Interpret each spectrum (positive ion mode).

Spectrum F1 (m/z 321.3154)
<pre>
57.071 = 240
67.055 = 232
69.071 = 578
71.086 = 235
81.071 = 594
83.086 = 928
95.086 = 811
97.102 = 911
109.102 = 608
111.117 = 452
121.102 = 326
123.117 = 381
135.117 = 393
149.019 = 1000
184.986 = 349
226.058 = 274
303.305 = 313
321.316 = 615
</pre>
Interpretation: Ion formula C22H41O+; adduct and structure open. Retention 18.8 min.
Fragment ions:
57.071 C4H9+
67.055 C5H7+
69.071 C5H9+
71.086 C5H11+
81.071 C6H9+
83.086 C6H11+
95.086 C7H11+
97.102 C7H13+
109.102 C8H13+
111.117 C8H15+
121.102 C9H13+
135.117 C10H15+ loss of C12H26O
303.305 C22H39+ loss of H2O
321.316 precursor

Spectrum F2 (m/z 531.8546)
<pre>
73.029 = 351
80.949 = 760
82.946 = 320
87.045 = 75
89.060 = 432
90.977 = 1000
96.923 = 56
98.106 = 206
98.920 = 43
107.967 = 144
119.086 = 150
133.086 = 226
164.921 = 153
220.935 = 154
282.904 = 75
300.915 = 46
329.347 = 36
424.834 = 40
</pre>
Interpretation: Likely inorganic or metal-containing ion. Retention 20.1 min.

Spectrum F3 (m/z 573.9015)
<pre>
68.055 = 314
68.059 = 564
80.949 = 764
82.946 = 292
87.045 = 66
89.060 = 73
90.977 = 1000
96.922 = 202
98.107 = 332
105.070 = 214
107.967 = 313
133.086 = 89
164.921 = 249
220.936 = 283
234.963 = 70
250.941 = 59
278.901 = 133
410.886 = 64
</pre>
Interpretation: Likely inorganic or metal-containing ion. Retention 20.1 min.

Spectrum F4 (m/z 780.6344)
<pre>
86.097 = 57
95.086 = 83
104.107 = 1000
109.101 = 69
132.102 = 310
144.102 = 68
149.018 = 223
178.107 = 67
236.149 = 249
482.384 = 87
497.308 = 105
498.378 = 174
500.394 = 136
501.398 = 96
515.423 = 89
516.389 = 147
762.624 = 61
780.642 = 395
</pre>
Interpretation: C46H86NO8+; most likely C46H85NO8 as [M+H]+. No structure assigned. Retention 18.9 min.
Fragment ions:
86.097 C5H12N+
95.086 C7H11+
104.107 C5H14NO+
109.101 C8H13+
132.102 C6H14NO2+
144.102 C7H14NO2+
178.107 C7H16NO4+
236.149 C10H22NO5+
482.384 C28H52NO5+
500.394 C28H54NO6+
516.389 C28H54NO7+
762.624 C46H84NO7+ loss of H2O
780.642 precursor

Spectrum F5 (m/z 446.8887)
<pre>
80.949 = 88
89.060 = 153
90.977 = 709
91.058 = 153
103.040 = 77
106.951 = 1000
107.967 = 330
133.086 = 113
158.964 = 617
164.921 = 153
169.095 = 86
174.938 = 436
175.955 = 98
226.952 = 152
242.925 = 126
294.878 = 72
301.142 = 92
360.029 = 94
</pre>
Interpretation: Likely inorganic or metal-containing ion. Retention 19.6 min.

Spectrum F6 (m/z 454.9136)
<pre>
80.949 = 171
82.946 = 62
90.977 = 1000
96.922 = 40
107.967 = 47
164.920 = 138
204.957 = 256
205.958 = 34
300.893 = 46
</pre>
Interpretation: Likely inorganic or metal-containing ion. Retention 19.8 min.

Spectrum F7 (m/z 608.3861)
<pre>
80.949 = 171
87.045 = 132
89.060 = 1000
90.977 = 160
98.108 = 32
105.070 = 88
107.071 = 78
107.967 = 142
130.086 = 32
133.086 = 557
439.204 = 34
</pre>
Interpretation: [M+NH4]+ of C26H54O14; best candidate, uncertain: HO-PEG13-OH, OCCOCCOCCOCCOCCOCCOCCOCCOCCOCCOCCOCCOCCO. Likely class: Organooxygen compounds. Retention 20.6 min.
Fragment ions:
87.045 C4H7O2+
89.060 C4H9O2+
105.070 C8H9+
107.071 C4H11O3+
133.086 C6H13O3+
Structure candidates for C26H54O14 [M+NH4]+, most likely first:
0.57 HO-PEG13-OH, OCCOCCOCCOCCOCCOCCOCCOCCOCCOCCOCCOCCOCCO
0.43 something else

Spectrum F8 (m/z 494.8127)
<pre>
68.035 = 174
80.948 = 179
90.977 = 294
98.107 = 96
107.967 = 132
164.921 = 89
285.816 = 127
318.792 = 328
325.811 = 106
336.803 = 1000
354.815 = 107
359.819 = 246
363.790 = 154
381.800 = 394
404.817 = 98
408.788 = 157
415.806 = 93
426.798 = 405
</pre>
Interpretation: Likely inorganic or metal-containing ion. Retention 20.1 min.

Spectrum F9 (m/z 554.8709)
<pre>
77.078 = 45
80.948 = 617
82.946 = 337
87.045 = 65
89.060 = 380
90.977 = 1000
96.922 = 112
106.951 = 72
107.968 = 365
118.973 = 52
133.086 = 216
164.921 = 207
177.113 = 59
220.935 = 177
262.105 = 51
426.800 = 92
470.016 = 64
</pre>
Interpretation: Likely inorganic or metal-containing ion. Retention 20.1 min.

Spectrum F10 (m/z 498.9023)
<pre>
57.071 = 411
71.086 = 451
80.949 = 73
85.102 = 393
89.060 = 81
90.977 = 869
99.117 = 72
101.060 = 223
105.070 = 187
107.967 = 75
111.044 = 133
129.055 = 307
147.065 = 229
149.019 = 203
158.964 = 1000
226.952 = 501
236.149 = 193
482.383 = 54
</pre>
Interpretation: Reads as salt cluster ion (C7H3O10F6Na6+). This scan alone may not settle the call. Retention 19.1 min.

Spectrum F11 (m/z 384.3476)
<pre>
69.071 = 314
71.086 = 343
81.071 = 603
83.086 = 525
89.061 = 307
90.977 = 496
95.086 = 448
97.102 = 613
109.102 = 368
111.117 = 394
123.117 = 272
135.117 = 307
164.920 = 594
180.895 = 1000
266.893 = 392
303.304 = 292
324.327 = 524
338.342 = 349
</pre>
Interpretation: Ion formula probably C23H46NO3+. Retention 19.4 min.
Fragment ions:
69.071 C5H9+
71.086 C5H11+
81.071 C6H9+
83.086 C6H11+
95.086 C7H11+
97.102 C7H13+
109.102 C8H13+
111.117 C8H15+
135.117 C10H15+
324.327 C21H42NO+ loss of C2H4O2
338.342 C22H44NO+ loss of CH2O2

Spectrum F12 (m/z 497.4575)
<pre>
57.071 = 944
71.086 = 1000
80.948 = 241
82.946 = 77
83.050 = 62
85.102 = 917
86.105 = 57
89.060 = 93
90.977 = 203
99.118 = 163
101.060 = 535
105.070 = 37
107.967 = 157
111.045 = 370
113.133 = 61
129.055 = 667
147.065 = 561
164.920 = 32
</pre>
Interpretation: Ion formula probably C31H61O4+. The call may need more than this one scan. Retention 20.8 min.
Fragment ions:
57.071 C4H9+
71.086 C5H11+
83.050 C5H7O+
85.102 C6H13+
99.118 C7H15+
101.060 C5H9O2+
111.045 C6H7O2+
113.133 C8H17+
129.055 C6H9O3+
147.065 C6H11O4+

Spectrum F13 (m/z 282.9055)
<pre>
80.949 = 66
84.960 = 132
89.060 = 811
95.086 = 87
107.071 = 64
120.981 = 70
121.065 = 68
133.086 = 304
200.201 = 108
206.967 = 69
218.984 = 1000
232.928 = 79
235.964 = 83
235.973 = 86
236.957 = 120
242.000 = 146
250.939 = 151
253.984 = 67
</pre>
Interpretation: Unassigned. Retention 20.9 min.

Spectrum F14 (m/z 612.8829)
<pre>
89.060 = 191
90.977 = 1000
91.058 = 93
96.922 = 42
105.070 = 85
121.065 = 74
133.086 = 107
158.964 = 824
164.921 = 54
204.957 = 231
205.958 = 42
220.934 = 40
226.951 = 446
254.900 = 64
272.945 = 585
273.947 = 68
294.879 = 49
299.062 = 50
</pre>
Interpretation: Likely inorganic or metal-containing ion. Retention 19.6 min.

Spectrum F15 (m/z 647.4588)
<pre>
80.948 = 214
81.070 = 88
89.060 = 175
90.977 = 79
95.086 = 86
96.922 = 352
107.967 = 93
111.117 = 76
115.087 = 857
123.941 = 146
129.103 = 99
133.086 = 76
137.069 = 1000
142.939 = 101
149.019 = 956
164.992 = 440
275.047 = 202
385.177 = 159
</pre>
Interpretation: Low-mass fragments fit 129.103 C6H13N2O+, 115.087 C5H11N2O+, 111.117 C8H15+, 95.086 C7H11+, 89.060 C4H9O2+, 81.070 C6H9+. Possible markers: 89.060 (polyethylene glycol unit). Retention 18.8 min.

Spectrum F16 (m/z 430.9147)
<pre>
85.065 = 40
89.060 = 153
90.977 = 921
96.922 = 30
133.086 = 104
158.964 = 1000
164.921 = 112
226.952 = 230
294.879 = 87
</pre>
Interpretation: Reads as salt cluster ion (C6H6O12Na7+). Retention 19.6 min.

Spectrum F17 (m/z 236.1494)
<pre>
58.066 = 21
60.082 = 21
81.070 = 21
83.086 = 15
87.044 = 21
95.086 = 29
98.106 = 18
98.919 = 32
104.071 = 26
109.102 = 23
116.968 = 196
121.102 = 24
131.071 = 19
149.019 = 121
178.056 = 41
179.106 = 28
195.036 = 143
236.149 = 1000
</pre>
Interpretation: Low-mass fragments fit 131.071 C6H11O3+, 104.071 C4H10NO2+, 87.044 C4H7O2+, 83.086 C6H11+, 60.082 C3H10N+, 58.066 C3H8N+. Retention 18.9 min.

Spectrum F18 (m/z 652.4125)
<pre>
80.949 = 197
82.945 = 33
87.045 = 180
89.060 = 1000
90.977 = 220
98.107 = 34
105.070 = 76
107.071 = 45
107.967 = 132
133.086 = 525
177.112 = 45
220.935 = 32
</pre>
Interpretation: [M+NH4]+ of C28H58O15, probably HO-PEG14-OH, OCCOCCOCCOCCOCCOCCOCCOCCOCCOCCOCCOCCOCCOCCO. Likely class: Organooxygen compounds. Retention 20.6 min.
Fragment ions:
87.045 C4H7O2+
89.060 C4H9O2+ from *CCOCCO
105.070 C8H9+
107.071 C4H11O3+ from *OCCOCCO
133.086 C6H13O3+ from *CCOCCOCCO
177.112 C8H17O4+ from *CCOCCOCCOCCO
Structure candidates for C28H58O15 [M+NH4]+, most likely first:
0.82 HO-PEG14-OH, OCCOCCOCCOCCOCCOCCOCCOCCOCCOCCOCCOCCOCCOCCO
0.18 something else

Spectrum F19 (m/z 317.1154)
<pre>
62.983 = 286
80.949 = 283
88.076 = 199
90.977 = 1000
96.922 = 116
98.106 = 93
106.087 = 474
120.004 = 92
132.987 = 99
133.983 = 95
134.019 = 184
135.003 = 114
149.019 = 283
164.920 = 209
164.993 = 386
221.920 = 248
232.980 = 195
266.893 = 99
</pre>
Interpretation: Low-mass fragments fit 106.087 C4H12NO2+, 88.076 C4H10NO+. Retention 19.1 min.

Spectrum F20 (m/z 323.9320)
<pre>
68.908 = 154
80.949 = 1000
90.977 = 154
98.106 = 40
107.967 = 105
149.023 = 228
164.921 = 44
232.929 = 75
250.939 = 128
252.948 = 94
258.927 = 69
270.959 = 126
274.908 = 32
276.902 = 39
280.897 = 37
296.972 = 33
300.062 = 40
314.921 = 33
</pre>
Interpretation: Likely inorganic or metal-containing ion. Retention 20.9 min.

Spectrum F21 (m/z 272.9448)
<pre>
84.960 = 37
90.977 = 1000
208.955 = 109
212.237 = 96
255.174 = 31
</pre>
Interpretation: Likely inorganic or metal-containing ion. Retention 20.4 min.

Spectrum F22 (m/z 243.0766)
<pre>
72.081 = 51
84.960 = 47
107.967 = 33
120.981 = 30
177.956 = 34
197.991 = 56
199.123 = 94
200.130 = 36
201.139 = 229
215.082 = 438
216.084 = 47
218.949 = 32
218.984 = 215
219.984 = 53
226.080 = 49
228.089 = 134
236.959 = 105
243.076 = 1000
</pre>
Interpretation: Losses from the precursor: CO to 215.082. Low-mass fragments fit 72.081 C4H10N+. Retention 20.5 min.

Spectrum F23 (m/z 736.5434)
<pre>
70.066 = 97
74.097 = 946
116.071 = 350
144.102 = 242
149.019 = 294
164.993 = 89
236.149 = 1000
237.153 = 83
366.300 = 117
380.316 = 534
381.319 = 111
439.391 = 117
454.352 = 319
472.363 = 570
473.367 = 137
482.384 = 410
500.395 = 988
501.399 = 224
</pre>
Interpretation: Low-mass fragments fit 116.071 C5H10NO2+, 74.097 C4H12N+, 70.066 C4H8N+. Retention 18.8 min.

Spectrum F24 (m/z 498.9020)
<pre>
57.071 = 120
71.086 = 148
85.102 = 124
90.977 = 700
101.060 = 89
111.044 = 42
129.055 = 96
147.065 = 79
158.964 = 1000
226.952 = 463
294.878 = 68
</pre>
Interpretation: Reads as salt cluster ion (C7H3O10F6Na6+). Retention 19.5 min.

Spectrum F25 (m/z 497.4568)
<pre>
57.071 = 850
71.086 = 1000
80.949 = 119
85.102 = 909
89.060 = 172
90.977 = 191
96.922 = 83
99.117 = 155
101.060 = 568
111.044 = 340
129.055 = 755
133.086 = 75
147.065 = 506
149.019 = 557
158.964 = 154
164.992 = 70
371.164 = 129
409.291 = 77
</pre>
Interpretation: Ranked ion formulas (unconfirmed): C31H61O4+, score 0.84. If right, neutral C31H60O4, [M+H]+. Assuming C31H61O4+: main product ions: 147.065 C6H11O4+, 129.055 C6H9O3+, 111.044 C6H7O2+, 101.060 C5H9O2+, 99.117 C7H15+, 85.102 C6H13+, 71.086 C5H11+, 57.071 C4H9+. Retention 18.9 min.

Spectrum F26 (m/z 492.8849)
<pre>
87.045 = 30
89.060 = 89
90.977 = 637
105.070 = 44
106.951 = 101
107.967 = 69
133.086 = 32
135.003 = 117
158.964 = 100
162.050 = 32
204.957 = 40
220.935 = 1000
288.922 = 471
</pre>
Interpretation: Likely inorganic or metal-containing ion. Retention 19.4 min.

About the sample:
Species: Mus musculus
Mass spectrometer: Q Exactive Plus
Material: cells
Treatment: imidacloprid
Strain: Neuro-2a
Project: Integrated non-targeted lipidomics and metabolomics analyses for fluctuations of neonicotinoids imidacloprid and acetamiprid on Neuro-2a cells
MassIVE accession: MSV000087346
